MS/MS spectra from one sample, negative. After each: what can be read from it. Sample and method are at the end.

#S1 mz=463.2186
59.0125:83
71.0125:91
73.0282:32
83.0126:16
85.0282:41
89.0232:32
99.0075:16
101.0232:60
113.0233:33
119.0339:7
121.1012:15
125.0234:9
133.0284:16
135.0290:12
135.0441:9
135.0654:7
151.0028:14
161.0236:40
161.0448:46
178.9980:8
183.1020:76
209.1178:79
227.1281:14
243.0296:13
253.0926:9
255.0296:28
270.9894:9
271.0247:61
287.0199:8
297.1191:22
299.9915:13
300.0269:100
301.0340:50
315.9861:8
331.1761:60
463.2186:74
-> Ion formula probably C21H35O11-. The call may need more than this one scan. Collision energy 27.5.

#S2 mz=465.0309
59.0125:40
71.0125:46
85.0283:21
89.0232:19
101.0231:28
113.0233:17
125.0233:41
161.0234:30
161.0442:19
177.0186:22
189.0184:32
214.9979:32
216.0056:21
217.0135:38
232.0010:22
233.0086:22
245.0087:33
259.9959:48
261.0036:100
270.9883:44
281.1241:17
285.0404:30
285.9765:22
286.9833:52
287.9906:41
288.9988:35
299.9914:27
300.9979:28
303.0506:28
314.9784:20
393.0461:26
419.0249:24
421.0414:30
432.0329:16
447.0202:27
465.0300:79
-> Ion formula probably C19H13O14-. Confidence 0.84. Collision energy 27.5.
Annotated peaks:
465.0300 = C19H13O14- (precursor)
447.0202 = C19H11O13- (loss of H2O)
421.0414 = C18H13O12- (loss of CO2)
419.0249 = C18H11O12- (loss of CH2O2)
393.0461 = C17H13O11- (loss of C2O3)
303.0506 = C15H11O7-
285.0404 = C15H9O6-
177.0186 = C9H5O4-

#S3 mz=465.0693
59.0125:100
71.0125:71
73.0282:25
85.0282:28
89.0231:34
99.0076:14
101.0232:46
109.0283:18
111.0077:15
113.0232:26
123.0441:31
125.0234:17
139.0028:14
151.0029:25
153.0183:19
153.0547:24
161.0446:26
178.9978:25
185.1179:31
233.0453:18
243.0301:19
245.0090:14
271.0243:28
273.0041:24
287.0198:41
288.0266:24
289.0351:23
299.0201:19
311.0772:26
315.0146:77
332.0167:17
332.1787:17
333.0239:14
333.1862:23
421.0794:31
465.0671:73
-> Mass differences fit CO2 to 421.0794. Collision energy 27.5.

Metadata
Organism listed for the study: Carya illinoinensis
Acquired on: Q Exactive
Study: Reference metabolome of Carya illinoinensis, several tissues, redundant spectra removed
